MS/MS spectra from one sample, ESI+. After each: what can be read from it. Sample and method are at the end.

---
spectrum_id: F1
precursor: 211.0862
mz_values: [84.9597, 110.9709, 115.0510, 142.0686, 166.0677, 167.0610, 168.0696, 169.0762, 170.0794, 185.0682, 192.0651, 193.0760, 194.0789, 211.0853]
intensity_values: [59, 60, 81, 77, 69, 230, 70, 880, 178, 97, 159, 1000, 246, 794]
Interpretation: Ion C13H11N2O+, likely [M+H]+ of C13H10N2O; structure open. A better scan would help confirm this. Estimated probability 0.76. Eluted at 401 s.
Ranked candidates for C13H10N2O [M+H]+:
  1-acetyl beta carboline, CC(=O)c1nccc2c1[nH]c1ccccc12 (11%)
  other (89%)
Peaks:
  m/z 211.0853 C13H11N2O+ (precursor)
  m/z 193.0760 C13H9N2+ (loss of H2O)
  m/z 169.0762 C11H9N2+ (loss of C2H2O)
  m/z 167.0610 C11H7N2+ (loss of C2H4O)

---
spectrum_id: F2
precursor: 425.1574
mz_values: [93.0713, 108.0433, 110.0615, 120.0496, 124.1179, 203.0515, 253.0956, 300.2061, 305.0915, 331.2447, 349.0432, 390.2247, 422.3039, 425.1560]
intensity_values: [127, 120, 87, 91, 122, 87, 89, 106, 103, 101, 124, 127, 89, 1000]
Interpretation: Tentative composition C22H26NaO7+. Another ion of the same compound would help confirm this. Eluted at 419 s.

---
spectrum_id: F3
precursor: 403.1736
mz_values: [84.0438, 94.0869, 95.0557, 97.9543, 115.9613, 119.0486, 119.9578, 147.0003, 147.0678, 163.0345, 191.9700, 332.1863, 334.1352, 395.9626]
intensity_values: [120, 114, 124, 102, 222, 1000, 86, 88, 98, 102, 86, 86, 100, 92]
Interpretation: Tentative composition C22H27O7+. A better scan would help confirm this. Estimated probability 0.82. Eluted at 425 s.
Peaks:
  m/z 119.0486 C8H7O+

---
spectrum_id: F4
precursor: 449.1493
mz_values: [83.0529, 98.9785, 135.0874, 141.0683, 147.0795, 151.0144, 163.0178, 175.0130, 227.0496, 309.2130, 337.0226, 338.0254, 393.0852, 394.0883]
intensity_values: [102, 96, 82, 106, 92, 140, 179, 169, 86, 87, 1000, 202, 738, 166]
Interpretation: Precursor loses C4H8 to 393.0852. Eluted at 431 s.

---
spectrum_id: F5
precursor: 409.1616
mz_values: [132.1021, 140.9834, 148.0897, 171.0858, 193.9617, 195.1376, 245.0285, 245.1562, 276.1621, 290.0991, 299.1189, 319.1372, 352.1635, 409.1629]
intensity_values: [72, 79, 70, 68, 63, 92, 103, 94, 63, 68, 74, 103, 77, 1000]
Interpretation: Tentative composition C22H26NaO6+. Another ion of the same compound would help confirm this. Eluted at 436 s.

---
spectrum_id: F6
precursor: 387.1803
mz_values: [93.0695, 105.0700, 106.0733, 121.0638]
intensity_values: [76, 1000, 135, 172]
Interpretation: Ion C22H27O6+, likely [M+H]+ of C22H26O6; structure open. A better scan would help confirm this. Estimated probability 0.72. Eluted at 438 s.
Ranked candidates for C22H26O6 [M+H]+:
  Cc1ccc(C2OC3COC(c4ccc(C)cc4)OC3C(C(O)CO)O2)cc1 (28%)
  Cc1ccc(C2OCC(C(O)C(O)C3COC(c4ccc(C)cc4)O3)O2)cc1 (9%)
  Cc1cccc(C2OC3COC(c4cccc(C)c4)OC3C(C(O)CO)O2)c1 (3%)
  Cc1ccc(C2OC3COC(c4ccccc4C)OC3C(C(O)CO)O2)cc1 (3%)
  other (57%)
Peaks:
  m/z 121.0638 C8H9O+
  m/z 105.0700 C8H9+
  m/z 93.0695 C7H9+

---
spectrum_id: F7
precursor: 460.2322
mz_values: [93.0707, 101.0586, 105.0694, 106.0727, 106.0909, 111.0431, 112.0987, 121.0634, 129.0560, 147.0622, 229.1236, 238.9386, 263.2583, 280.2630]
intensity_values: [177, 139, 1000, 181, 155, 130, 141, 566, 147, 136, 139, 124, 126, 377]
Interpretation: Tentative composition C25H34NO7+. Eluted at 440 s.

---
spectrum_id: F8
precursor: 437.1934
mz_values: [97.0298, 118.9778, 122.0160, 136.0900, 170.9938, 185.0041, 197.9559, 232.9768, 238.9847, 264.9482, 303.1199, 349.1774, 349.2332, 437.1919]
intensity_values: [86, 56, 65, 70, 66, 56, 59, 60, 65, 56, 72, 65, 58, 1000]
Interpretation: Tentative composition C24H30NaO6+. Another ion of the same compound would help confirm this. Eluted at 473 s.

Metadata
Organism: Solanum tuberosum
Acquired on: maXis Impact
Sample: flesh color: Red; method: C18 reversed-phase, positive polarity, maXis Impact; material: potato tuber; treatment: Fries; strain: All Red
Dataset: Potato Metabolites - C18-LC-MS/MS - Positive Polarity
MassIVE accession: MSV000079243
